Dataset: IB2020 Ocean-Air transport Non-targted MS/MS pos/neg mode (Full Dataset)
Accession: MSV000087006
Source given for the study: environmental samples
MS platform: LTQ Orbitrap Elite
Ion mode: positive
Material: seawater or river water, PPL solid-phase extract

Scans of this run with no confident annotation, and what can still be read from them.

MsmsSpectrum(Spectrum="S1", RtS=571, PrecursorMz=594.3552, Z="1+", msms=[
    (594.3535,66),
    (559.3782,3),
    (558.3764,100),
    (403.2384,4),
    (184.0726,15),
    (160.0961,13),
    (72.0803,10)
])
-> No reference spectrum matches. Formula: undetermined. Mass differences fit HCl to 558.3764. Low-mass fragments fit 160.0961 C7H14NO3+, 72.0803 C4H10N+.

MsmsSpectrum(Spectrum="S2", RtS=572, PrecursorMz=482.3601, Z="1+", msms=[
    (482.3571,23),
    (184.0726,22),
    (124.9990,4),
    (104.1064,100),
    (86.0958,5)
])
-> Likely the lipid LPC O-16:0 (C24H52NO6P, [M+H]+).
Peak assignments: m/z 86.0958 C5H12N+; m/z 104.1064 C5H14NO+; m/z 184.0726 C5H15NO4P+; m/z 482.3571 C24H53NO6P+ precursor

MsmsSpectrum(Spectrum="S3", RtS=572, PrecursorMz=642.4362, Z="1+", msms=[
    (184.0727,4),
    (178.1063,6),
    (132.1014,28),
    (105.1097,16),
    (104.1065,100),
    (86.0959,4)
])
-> Tentative composition C38H60NO7+.
Peak assignments: m/z 86.0959 C5H12N+; m/z 104.1065 C5H14NO+; m/z 132.1014 C6H14NO2+; m/z 178.1063 C7H16NO4+
Ranked candidates for C38H59NO7 [M+H]+: 14% CCC=CCC=CCC=CCC=CCC=CCC=CCC=CCC=CCCC(=O)OCC(O)COC(OCC[N+](C)(C)C)C(=O)[O-] (in silico); 86% other

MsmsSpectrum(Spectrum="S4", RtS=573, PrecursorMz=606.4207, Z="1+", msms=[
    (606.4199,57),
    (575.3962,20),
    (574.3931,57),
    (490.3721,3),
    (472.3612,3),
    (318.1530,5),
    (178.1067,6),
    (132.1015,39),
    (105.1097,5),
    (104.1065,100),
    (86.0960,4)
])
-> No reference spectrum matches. Ranked ion formulas (unconfirmed): C31H60NO10+ 0.72. If C31H60NO10+: fragment formulas: 574.3931 C30H56NO9+, 318.1530 C14H24NO7+, 178.1067 C7H16NO4+. Mass differences fit CH4O to 574.3931.

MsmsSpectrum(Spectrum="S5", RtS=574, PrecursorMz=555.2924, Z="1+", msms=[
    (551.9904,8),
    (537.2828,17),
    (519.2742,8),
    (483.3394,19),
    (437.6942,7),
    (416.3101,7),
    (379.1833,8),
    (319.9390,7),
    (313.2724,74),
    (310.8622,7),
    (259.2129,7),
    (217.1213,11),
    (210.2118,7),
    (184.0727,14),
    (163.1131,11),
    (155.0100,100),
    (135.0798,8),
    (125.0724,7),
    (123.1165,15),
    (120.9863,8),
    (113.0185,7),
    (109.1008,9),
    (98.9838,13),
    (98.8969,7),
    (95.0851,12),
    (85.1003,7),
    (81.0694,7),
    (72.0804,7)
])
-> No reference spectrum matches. Formula: undetermined. Low-mass fragments fit 135.0798 C9H11O+, 123.1165 C9H15+, 109.1008 C8H13+, 95.0851 C7H11+, 81.0694 C6H9+, 72.0804 C4H10N+.

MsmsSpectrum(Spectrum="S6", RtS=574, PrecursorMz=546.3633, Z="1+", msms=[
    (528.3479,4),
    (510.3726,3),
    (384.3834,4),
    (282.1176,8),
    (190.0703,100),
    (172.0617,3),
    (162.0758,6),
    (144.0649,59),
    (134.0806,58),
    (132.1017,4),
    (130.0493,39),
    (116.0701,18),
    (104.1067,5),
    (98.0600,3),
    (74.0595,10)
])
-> Tentative composition C28H52NO9+.
Peak assignments: m/z 74.0595 C3H8NO+; m/z 104.1067 C5H14NO+; m/z 116.0701 C5H10NO2+; m/z 130.0493 C5H8NO3+; m/z 134.0806 C5H12NO3+; m/z 144.0649 C6H10NO3+; m/z 162.0758 C6H12NO4+; m/z 190.0703 C7H12NO5+; m/z 282.1176 C10H20NO8+

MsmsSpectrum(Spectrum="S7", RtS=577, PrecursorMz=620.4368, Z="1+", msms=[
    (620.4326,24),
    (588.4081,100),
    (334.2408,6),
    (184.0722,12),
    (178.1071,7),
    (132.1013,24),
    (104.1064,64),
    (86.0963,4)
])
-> Composition C32H62NO10+; not identified further. A better scan would help confirm this.
Peak assignments: m/z 178.1071 C7H16NO4+; m/z 184.0722 C9H12O4+•; m/z 588.4081 C31H58NO9+ (loss of CH4O); m/z 620.4326 C32H62NO10+ precursor

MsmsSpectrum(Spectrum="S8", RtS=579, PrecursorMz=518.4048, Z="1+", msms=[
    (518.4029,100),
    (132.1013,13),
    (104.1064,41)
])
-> Tentatively LDGCC 18:0, CCCCCCCCCCCCCCCCCC(=O)OCC(O)COC(OCC[N+](C)(C)C)C(=O)[O-] or a related isomer (C28H55NO7, [M+H]+).
Peak assignments: m/z 104.1064 C5H14NO+; m/z 132.1013 C6H14NO2+; m/z 518.4029 C28H56NO7+ precursor
Ranked candidates for C28H55NO7 [M+H]+: 61% LDGCC 18:0, CCCCCCCCCCCCCCCCCC(=O)OCC(O)COC(OCC[N+](C)(C)C)C(=O)[O-]; 39% other

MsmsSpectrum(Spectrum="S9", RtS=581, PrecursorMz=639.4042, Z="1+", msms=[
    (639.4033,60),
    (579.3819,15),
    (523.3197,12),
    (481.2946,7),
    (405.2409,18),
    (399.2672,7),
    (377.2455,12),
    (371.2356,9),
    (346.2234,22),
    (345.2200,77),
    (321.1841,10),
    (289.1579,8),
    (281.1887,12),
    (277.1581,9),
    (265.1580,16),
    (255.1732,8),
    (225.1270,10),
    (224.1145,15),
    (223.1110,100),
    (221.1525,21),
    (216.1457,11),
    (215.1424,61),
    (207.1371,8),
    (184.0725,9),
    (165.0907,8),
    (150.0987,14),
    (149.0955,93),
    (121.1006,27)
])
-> Tentative composition C42H55O5+.
Peak assignments: m/z 121.1006 C9H13+; m/z 149.0955 C10H13O+; m/z 165.0907 C10H13O2+; m/z 207.1371 C13H19O2+; m/z 215.1424 C15H19O+; m/z 221.1525 C14H21O2+; m/z 223.1110 C16H15O+; m/z 225.1270 C16H17O+; m/z 255.1732 C18H23O+; m/z 265.1580 C19H21O+; m/z 277.1581 C20H21O+; m/z 281.1887 C20H25O+; m/z 289.1579 C21H21O+; m/z 321.1841 C22H25O2+; m/z 345.2200 C25H29O+; m/z 371.2356 C27H31O+; m/z 377.2455 C26H33O2+; m/z 399.2672 C29H35O+; m/z 405.2409 C27H33O3+; m/z 523.3197 C36H43O3+; m/z 579.3819 C40H51O3+ (loss of C2H4O2); m/z 639.4033 C42H55O5+ precursor

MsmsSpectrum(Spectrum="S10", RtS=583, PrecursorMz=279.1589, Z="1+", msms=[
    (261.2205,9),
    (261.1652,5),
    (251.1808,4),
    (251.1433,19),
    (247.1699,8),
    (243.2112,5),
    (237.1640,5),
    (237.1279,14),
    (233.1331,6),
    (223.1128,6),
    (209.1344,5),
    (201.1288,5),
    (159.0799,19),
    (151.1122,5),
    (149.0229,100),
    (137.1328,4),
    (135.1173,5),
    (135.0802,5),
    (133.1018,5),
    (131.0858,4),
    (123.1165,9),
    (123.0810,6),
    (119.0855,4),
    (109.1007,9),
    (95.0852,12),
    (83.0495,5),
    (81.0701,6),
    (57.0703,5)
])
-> Tentatively Dibutyl phthalate, CCCCOC(=O)c1ccccc1C(=O)OCCCC or a related isomer (C16H22O4, [M+H]+). Class: Benzene and substituted derivatives.
Peak assignments: m/z 57.0703 C4H9+; m/z 81.0701 C6H9+; m/z 83.0495 C5H7O+; m/z 95.0852 C7H11+; m/z 109.1007 C8H13+; m/z 119.0855 C9H11+; m/z 123.1165 C9H15+; m/z 131.0858 C10H11+; m/z 135.0802 C9H11O+; m/z 137.1328 C10H17+; m/z 149.0229 C8H5O3+; m/z 159.0799 C11H11O+
Ranked candidates for C16H22O4 [M+H]+: 19% Dibutyl phthalate, CCCCOC(=O)c1ccccc1C(=O)OCCCC; 4% Octyl hydrogen phthalate, CCCCCCCCOC(=O)c1ccccc1C(=O)O; 4% Diisobutyl phthalate, CC(C)COC(=O)c1ccccc1C(=O)OCC(C)C; 73% other

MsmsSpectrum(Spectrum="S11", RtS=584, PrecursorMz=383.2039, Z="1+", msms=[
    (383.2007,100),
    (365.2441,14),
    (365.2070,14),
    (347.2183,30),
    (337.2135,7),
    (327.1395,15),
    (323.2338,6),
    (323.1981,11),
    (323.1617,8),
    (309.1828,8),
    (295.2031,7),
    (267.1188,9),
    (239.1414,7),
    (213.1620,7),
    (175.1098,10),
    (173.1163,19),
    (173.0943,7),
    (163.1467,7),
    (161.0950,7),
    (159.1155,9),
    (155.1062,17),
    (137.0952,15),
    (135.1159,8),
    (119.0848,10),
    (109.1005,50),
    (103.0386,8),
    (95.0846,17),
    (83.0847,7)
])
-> [M+Na]+ of C18H32O7; best candidate, uncertain: Tributyl citrate, CCCCOC(=O)CC(O)(CC(=O)OCCCC)C(=O)OCCCC. Class: Carboxylic acids and derivatives. A better scan would help confirm this.
Peak assignments: m/z 83.0847 C6H11+; m/z 95.0846 C7H11+; m/z 103.0386 C4H7O3+; m/z 109.1005 C8H13+; m/z 119.0848 C9H11+; m/z 135.1159 C10H15+; m/z 137.0952 C9H13O+; m/z 155.1062 C9H15O2+; m/z 159.1155 C12H15+; m/z 161.0950 C11H13O+; m/z 163.1467 C12H19+; m/z 173.1163 C9H17O3+; m/z 213.1620 C16H21+; m/z 239.1414 C17H19O+; m/z 267.1188 C12H20NaO5+; m/z 327.1395 C14H24NaO7+ (loss of C4H8); m/z 383.2007 C18H32NaO7+ precursor
Ranked candidates for C18H32O7 [M+Na]+: 67% Tributyl citrate, CCCCOC(=O)CC(O)(CC(=O)OCCCC)C(=O)OCCCC; 9% tris(2-methylpropyl) 2-hydroxypropane-1,2,3-tricarboxylate, CC(C)COC(=O)CC(O)(CC(=O)OCC(C)C)C(=O)OCC(C)C; 4% dibutyl 2-(1-butylperoxyethenyl)-2-hydroxybutanedioate, C=C(OOCCCC)C(O)(CC(=O)OCCCC)C(=O)OCCCC; 20% other

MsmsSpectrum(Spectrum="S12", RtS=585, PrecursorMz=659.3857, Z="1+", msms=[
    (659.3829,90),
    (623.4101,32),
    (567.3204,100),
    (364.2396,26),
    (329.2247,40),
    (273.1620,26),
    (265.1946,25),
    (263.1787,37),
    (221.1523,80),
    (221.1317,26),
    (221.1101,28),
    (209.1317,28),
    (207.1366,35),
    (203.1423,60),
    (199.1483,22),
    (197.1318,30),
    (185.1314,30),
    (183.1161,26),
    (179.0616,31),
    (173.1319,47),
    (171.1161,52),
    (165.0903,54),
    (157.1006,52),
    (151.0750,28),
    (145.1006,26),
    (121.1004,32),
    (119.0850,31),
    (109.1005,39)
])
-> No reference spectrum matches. Ranked ion formulas (unconfirmed): C41H56O5P+ 0.24. Low-mass fragments fit 173.1319 C13H17+, 171.1161 C13H15+, 165.0903 C10H13O2+, 157.1006 C12H13+, 151.0750 C9H11O2+, 145.1006 C11H13+, 121.1004 C9H13+, 119.0850 C9H11+, 109.1005 C8H13+.

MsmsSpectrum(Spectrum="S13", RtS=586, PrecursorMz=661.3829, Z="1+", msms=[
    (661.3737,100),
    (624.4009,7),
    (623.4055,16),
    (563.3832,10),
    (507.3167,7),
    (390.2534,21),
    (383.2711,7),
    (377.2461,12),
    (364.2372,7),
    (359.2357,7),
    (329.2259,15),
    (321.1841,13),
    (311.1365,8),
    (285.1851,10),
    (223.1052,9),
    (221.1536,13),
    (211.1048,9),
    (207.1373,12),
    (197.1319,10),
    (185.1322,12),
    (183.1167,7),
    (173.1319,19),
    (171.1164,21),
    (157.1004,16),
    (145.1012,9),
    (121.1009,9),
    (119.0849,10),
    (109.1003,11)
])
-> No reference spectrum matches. Formula: undetermined. Low-mass fragments fit 173.1319 C13H17+, 171.1164 C13H15+, 157.1004 C12H13+, 121.1009 C9H13+, 119.0849 C9H11+, 109.1003 C8H13+.

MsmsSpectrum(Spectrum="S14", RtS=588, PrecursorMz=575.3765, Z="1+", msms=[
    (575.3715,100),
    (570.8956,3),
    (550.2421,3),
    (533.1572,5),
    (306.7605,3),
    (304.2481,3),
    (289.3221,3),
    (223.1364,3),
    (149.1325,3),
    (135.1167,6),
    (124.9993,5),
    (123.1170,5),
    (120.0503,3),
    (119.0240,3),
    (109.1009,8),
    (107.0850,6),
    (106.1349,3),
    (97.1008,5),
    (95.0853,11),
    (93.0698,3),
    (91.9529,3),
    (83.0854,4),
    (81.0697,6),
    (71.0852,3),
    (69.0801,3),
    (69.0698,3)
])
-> [M+Na]+ of C28H56O10; probably CCCCCCCCCCCC(=O)OCCOCCOCCOCCOCCOCCOCCOCCO or a near isomer. Class: Fatty Acyls. This ion alone may not settle the call.
Peak assignments: m/z 69.0698 C5H9+; m/z 71.0852 C5H11+; m/z 81.0697 C6H9+; m/z 83.0854 C6H11+; m/z 93.0698 C7H9+; m/z 95.0853 C7H11+; m/z 97.1008 C7H13+; m/z 107.0850 C8H11+; m/z 109.1009 C8H13+; m/z 123.1170 C9H15+; m/z 135.1167 C10H15+; m/z 149.1325 C11H17+; m/z 575.3715 C28H56NaO10+ precursor

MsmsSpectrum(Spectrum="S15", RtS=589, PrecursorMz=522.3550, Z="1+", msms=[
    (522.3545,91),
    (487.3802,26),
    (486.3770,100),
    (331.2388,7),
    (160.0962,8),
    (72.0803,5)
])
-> Tentative composition C27H53ClNO6+. A better scan would help confirm this.
Peak assignments: m/z 72.0803 C4H10N+; m/z 160.0962 C7H14NO3+; m/z 331.2388 C19H36ClO2+; m/z 486.3770 C27H52NO6+ (loss of HCl); m/z 522.3545 C27H53ClNO6+ precursor

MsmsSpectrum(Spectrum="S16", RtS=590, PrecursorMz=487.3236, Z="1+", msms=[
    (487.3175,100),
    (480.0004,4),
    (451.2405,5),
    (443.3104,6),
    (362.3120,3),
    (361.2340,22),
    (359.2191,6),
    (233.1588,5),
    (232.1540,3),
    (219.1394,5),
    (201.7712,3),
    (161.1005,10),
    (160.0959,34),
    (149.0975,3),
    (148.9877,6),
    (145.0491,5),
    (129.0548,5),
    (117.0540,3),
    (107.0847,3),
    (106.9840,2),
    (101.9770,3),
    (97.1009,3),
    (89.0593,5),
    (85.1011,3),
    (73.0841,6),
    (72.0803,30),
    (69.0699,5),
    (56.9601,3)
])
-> Tentative composition C24H48NaO8+. This ion alone may not settle the call.

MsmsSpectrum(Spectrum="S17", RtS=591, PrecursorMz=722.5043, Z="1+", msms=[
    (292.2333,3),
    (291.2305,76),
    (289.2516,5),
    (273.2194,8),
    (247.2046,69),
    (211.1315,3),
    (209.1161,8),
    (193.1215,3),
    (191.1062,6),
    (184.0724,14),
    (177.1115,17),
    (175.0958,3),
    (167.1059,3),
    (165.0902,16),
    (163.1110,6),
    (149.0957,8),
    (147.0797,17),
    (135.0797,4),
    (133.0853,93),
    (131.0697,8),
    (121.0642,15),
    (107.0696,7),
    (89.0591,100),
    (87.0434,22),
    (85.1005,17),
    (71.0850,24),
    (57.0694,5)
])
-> Tentatively CCCCCCCCCc1ccc(OCCOCCOCCOCCOCCOCCOCCOCCOCCOCCOCCO)cc1 or a related isomer (C37H68O12, [M+NH4]+). Class: Phenol ethers.
Peak assignments: m/z 57.0694 C4H9+; m/z 71.0850 C5H11+; m/z 85.1005 C6H13+; m/z 87.0434 C4H7O2+; m/z 89.0591 C4H9O2+; m/z 107.0696 C4H11O3+; m/z 121.0642 C8H9O+; m/z 131.0697 C6H11O3+; m/z 133.0853 C6H13O3+; m/z 135.0797 C9H11O+; m/z 147.0797 C10H11O+; m/z 149.0957 C10H13O+; m/z 163.1110 C11H15O+; m/z 165.0902 C10H13O2+; m/z 177.1115 C8H17O4+; m/z 184.0724 C9H12O4+•; m/z 191.1062 C12H15O2+; m/z 209.1161 C12H17O3+; m/z 247.2046 C17H27O+; m/z 273.2194 C19H29O+; m/z 289.2516 C20H33O+; m/z 291.2305 C19H31O2+
Ranked candidates for C37H68O12 [M+NH4]+: 37% CCCCCCCCCc1ccc(OCCOCCOCCOCCOCCOCCOCCOCCOCCOCCOCCO)cc1; 11% CCCCCCC(C)(C)c1ccc(OCCOCCOCCOCCOCCOCCOCCOCCOCCOCCOCCO)cc1; 6% CCC(C)CCC(CC)c1ccc(OCCOCCOCCOCCOCCOCCOCCOCCOCCOCCOCCO)cc1; 46% other

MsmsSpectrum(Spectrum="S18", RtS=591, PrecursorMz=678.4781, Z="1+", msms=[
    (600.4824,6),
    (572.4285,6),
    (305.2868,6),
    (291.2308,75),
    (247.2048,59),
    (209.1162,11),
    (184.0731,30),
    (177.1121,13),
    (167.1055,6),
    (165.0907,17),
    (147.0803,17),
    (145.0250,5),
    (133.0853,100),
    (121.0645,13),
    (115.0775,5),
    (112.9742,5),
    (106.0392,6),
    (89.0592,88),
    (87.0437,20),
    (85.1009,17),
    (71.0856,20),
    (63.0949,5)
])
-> Tentatively CC(C)CCCCCCc1ccc(OCCOCCOCCOCCOCCOCCOCCOCCOCCOCCO)cc1 or a related isomer (C35H64O11, [M+NH4]+). Class: Phenol ethers.
Peak assignments: m/z 71.0856 C5H11+; m/z 85.1009 C6H13+; m/z 87.0437 C4H7O2+; m/z 89.0592 C4H9O2+; m/z 121.0645 C8H9O+; m/z 133.0853 C6H13O3+; m/z 147.0803 C10H11O+; m/z 165.0907 C10H13O2+; m/z 167.1055 C10H15O2+; m/z 177.1121 C8H17O4+; m/z 184.0731 C9H12O4+•; m/z 209.1162 C12H17O3+; m/z 247.2048 C17H27O+; m/z 291.2308 C19H31O2+; m/z 600.4824 C34H66NO7+ (loss of CH2O4)
Ranked candidates for C35H64O11 [M+NH4]+: 29% CCCCCCCCCc1ccc(OCCOCCOCCOCCOCCOCCOCCOCCOCCOCCO)cc1; 14% CCCCCCC(C)(C)c1ccc(OCCOCCOCCOCCOCCOCCOCCOCCOCCOCCO)cc1; 6% CC(C)C(C)CC(C)(C)c1ccc(OCCOCCOCCOCCOCCOCCOCCOCCOCCOCCO)cc1; 3% CC(C)CCCCCCc1ccc(OCCOCCOCCOCCOCCOCCOCCOCCOCCOCCO)cc1; 48% other

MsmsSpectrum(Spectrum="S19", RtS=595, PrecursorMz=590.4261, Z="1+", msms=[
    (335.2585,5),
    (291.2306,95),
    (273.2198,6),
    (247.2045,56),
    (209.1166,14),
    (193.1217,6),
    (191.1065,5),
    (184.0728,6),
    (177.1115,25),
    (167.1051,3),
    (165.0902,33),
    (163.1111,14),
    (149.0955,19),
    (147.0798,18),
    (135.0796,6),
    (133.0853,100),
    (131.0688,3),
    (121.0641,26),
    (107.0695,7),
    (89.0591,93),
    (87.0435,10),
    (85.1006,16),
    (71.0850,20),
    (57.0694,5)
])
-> Tentatively CCCCCCCCCc1ccc(OCCOCCOCCOCCOCCOCCOCCOCCO)cc1 or a related isomer (C31H56O9, [M+NH4]+). Class: Phenol ethers.
Peak assignments: m/z 57.0694 C4H9+; m/z 71.0850 C5H11+; m/z 85.1006 C6H13+; m/z 87.0435 C4H7O2+; m/z 107.0695 C4H11O3+; m/z 121.0641 C8H9O+; m/z 135.0796 C9H11O+; m/z 147.0798 C10H11O+; m/z 149.0955 C10H13O+; m/z 163.1111 C11H15O+; m/z 165.0902 C10H13O2+; m/z 191.1065 C12H15O2+; m/z 193.1217 C12H17O2+; m/z 209.1166 C12H17O3+; m/z 247.2045 C17H27O+; m/z 273.2198 C19H29O+; m/z 291.2306 C19H31O2+
Ranked candidates for C31H56O9 [M+NH4]+: 30% CCCCCCCCCc1ccc(OCCOCCOCCOCCOCCOCCOCCOCCO)cc1; 20% CCCCCCC(C)(C)c1ccc(OCCOCCOCCOCCOCCOCCOCCOCCO)cc1; 50% other
